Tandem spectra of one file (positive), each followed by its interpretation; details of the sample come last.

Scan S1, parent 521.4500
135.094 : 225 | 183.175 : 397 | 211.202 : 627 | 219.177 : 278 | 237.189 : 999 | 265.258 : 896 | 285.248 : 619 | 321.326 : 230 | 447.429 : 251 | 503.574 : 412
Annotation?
Ion formula C33H61O4+; adduct and structure open. A better scan would help confirm this. Eluted at 69.6 min.

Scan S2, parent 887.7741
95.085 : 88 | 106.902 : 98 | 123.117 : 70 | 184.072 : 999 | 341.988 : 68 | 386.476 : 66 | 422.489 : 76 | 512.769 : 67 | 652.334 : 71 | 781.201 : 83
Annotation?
By mass alone: 123.117 C9H15+, 95.085 C7H11+. Eluted at 69.6 min.

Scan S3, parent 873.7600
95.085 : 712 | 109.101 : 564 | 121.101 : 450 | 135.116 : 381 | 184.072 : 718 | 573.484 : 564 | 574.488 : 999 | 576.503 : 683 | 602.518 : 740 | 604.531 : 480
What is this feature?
By mass alone: 135.116 C10H15+, 121.101 C9H13+, 109.101 C8H13+, 95.085 C7H11+. Eluted at 69.7 min.

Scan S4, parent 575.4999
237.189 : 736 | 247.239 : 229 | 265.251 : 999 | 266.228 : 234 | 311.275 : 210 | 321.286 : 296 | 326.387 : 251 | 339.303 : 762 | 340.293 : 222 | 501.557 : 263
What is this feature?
Best ion formula, uncertain: C37H67O4+. Eluted at 69.7 min.

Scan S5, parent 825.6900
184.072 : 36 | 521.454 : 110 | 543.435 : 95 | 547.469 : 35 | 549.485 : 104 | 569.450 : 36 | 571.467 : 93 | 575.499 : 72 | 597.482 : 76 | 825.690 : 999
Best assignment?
Not annotated. Eluted at 69.7 min.

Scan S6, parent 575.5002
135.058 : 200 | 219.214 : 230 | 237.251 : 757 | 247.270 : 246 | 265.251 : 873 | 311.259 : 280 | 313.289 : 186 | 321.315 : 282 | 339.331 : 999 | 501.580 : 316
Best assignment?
Best ion formula, uncertain: C37H67O4+. Eluted at 69.7 min.

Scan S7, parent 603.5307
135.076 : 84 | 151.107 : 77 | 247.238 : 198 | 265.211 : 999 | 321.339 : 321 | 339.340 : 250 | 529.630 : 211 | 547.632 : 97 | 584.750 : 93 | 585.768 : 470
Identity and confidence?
Ion formula C39H71O4+; adduct and structure open. A better scan would help confirm this. Eluted at 69.8 min.

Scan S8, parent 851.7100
547.602 : 78 | 549.588 : 42 | 569.570 : 817 | 571.592 : 280 | 575.610 : 94 <C40H79O+> | 595.598 : 109 <C39H79O3+> | 597.594 : 999 | 598.601 : 36 | 623.612 : 222 <C44H79O+> | 625.630 : 114
Identity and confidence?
C53H96NaO6+; most likely C53H96O6 as [M+Na]+. No structure assigned. Likely class: Glycerolipids. A better scan would help confirm this. Confidence 0.90. Eluted at 69.8 min.

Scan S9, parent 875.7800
95.085 : 519 <C7H11+> | 109.100 : 311 <C8H13+> | 574.489 : 372 | 575.493 : 766 | 576.498 : 999 <C36H66NO4+> | 577.506 : 812 <C36H67NO4+•> | 578.510 : 655 <C36H68NO4+> | 602.518 : 363 | 603.522 : 739 <C38H69NO4+•> | 604.526 : 636 <C38H70NO4+>
What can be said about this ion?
Best ion formula, uncertain: C54H103N2O6+. Another ion of the same compound would help confirm this. Confidence 0.68. Eluted at 69.9 min.

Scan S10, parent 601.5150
95.085 : 510 <C7H11+> | 97.101 : 187 <C7H13+> | 109.101 : 307 <C8H13+> | 121.101 : 230 <C9H13+> | 123.116 : 148 <C9H15+> | 135.116 : 223 <C10H15+> | 149.132 : 127 <C11H17+> | 263.235 : 107 <C18H31O+> | 265.251 : 115 <C18H33O+> | 601.516 : 999 <C39H69O4+ precursor>
What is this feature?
C39H69O4+; most likely C39H70O5 as [M+H-H2O]+. No structure assigned. Confidence 0.85. Eluted at 69.9 min.

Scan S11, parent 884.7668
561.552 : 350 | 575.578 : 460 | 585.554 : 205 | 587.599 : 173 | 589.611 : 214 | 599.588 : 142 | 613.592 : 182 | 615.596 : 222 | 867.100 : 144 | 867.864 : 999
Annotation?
Best ion formula, uncertain: C56H102NO6+. Eluted at 69.9 min.

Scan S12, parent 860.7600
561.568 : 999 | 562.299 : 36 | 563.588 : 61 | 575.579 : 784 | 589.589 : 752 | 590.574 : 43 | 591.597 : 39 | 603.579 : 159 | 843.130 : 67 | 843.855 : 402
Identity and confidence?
Best ion formula, uncertain: C54H102NO6+. Eluted at 70.0 min.

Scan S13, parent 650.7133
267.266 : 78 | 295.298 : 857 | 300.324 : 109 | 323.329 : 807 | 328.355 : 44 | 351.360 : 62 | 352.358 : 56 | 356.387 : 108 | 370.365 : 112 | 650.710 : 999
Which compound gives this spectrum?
Tentative formulas, best first: C44H92NO+, score 0.51. Under C44H92NO+: assigned ions: 356.387 C23H50NO+, 351.360 C24H47O+, 328.355 C21H46NO+, 323.329 C22H43O+, 300.324 C19H42NO+, 295.298 C20H39O+, 267.266 C18H35O+. Eluted at 70.1 min.

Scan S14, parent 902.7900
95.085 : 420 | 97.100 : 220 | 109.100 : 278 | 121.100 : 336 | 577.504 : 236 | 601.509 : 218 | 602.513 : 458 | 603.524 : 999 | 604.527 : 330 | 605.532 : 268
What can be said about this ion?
By mass alone: 121.100 C9H13+, 109.100 C8H13+, 97.100 C7H13+, 95.085 C7H11+. Eluted at 70.2 min.

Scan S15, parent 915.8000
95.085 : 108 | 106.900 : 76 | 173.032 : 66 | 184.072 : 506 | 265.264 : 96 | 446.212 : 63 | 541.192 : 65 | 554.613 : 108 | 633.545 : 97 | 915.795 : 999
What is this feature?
By mass alone: 95.085 C7H11+. Eluted at 70.2 min.

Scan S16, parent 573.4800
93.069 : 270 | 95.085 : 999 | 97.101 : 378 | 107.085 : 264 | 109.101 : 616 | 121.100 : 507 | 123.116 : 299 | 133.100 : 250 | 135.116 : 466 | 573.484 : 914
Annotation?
By mass alone: 135.116 C10H15+, 133.100 C10H13+, 123.116 C9H15+, 121.100 C9H13+, 109.101 C8H13+, 107.085 C8H11+, 97.101 C7H13+, 95.085 C7H11+, 93.069 C7H9+. Eluted at 70.2 min.

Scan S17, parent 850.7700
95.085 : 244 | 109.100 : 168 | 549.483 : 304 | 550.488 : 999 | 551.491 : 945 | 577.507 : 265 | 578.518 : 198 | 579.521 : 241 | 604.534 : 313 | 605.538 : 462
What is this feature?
Best ion formula, uncertain: C53H102NO6+. The selected precursor is its M+2 isotope peak. Eluted at 70.3 min.

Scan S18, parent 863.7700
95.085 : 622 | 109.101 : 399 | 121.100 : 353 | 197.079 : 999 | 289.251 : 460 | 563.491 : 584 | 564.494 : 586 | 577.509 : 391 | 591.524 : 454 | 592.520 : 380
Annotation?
By mass alone: 121.100 C9H13+, 109.101 C8H13+, 95.085 C7H11+. Eluted at 70.3 min.

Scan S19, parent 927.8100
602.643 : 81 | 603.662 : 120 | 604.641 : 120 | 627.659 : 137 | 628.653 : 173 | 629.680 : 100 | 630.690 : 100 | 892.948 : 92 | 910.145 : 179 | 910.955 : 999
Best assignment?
Best ion formula, uncertain: C58H107N2O6+. Another ion of the same compound would help confirm this. Much of the strong signal is not assigned to this ion. Eluted at 70.3 min.

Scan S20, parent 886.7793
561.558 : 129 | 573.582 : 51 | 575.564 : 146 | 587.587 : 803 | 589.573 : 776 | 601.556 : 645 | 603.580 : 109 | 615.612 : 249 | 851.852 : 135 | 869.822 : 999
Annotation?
Best ion formula, uncertain: C56H104NO6+. Eluted at 70.3 min.

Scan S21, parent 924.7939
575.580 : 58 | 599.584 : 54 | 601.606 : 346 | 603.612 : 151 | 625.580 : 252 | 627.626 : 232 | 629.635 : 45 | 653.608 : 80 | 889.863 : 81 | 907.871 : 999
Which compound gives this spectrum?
Best ion formula, uncertain: C59H106NO6+. Much of the strong signal is not assigned to this ion. Eluted at 70.3 min.

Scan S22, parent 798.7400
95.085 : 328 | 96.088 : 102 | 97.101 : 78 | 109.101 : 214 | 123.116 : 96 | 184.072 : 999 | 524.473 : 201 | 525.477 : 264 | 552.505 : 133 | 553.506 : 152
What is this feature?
By mass alone: 123.116 C9H15+, 109.101 C8H13+, 97.101 C7H13+, 95.085 C7H11+. Eluted at 70.3 min.

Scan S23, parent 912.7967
587.578 : 95 | 589.592 : 112 <C40H77O2+> | 601.585 : 140 <C41H77O2+> | 603.583 : 149 <C44H75+> | 613.598 : 340 | 615.602 : 234 <C42H79O2+> | 627.618 : 150 | 641.634 : 116 | 877.853 : 94 | 895.798 : 999 <C58H105NO5+•>
Which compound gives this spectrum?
Best ion formula, uncertain: C58H106NO6+. Confidence 0.89. Eluted at 70.4 min.

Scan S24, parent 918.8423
188.205 : 32 | 264.267 : 999 <C18H34N+> | 265.251 : 37 | 552.510 : 36 | 612.603 : 189 <C42H78NO+> | 636.626 : 59 <C41H82NO3+> | 733.227 : 32 | 866.532 : 31
Best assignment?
Best ion formula, uncertain: C58H112NO6+. Confidence 0.73. Eluted at 70.4 min.

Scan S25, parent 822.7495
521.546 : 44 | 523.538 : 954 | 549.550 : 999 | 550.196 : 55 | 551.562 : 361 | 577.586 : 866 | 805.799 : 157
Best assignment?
Ion formula C51H100NO6+; adduct and structure open. A better scan would help confirm this. Eluted at 70.5 min.

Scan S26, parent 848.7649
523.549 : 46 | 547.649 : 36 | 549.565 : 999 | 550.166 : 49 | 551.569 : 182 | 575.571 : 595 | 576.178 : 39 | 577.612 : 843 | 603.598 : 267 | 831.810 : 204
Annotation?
Ion formula C53H102NO6+; adduct and structure open. A better scan would help confirm this. Eluted at 70.6 min.

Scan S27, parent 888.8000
575.658 : 72 | 589.589 : 999 <C40H77O2+> | 590.370 : 43 | 603.601 : 477 <C41H79O2+> | 617.599 : 62 | 871.195 : 81 | 871.893 : 281
Which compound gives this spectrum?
Best ion formula, uncertain: C56H106NO6+. Eluted at 70.7 min.

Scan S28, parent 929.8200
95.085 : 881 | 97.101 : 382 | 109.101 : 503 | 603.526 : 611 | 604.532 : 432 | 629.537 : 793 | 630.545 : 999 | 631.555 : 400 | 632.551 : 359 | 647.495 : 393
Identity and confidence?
By mass alone: 109.101 C8H13+, 97.101 C7H13+, 95.085 C7H11+. Eluted at 70.7 min.

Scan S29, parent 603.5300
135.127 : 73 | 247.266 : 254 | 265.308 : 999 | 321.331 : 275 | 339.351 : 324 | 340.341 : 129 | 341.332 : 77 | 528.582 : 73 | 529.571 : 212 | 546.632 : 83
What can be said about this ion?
Ion formula C39H71O4+; adduct and structure open. A better scan would help confirm this. Eluted at 70.8 min.

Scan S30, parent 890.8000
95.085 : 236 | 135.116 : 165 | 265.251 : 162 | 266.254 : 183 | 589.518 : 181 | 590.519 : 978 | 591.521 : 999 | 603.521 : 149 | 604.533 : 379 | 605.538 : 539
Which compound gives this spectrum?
By mass alone: 135.116 C10H15+, 95.085 C7H11+. Eluted at 70.8 min.

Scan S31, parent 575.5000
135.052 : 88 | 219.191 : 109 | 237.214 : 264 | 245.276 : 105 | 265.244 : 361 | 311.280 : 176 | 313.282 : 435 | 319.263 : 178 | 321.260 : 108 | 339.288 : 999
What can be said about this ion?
Best ion formula, uncertain: C37H67O4+. Eluted at 70.8 min.

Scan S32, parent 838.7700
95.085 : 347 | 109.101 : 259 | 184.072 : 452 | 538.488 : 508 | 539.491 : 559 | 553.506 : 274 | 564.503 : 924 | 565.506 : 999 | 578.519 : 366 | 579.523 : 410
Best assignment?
By mass alone: 109.101 C8H13+, 95.085 C7H11+. Eluted at 70.8 min.

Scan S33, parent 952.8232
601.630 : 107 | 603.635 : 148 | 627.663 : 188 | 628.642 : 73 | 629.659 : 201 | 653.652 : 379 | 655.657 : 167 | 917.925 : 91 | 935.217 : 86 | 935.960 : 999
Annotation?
Best ion formula, uncertain: C61H110NO6+. A better scan would help confirm this. Eluted at 70.8 min.

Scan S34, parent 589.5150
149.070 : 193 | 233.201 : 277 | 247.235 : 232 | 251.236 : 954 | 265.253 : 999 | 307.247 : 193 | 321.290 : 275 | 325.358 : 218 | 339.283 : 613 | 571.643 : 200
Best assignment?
Best ion formula, uncertain: C38H69O4+. Eluted at 70.9 min.

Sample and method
Organism or sample type: Homo sapiens
Acquired on: LTQ Orbitrap Velos
Preparation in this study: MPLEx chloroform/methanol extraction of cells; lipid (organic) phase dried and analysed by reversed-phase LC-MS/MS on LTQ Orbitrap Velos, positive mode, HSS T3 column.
Time: 48 h
Material: primary human airway epithelial cells
Method: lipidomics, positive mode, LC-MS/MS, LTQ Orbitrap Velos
Extract: MPLEx chloroform/methanol, lipid phase
Treatment: icMERS-CoV infection
Data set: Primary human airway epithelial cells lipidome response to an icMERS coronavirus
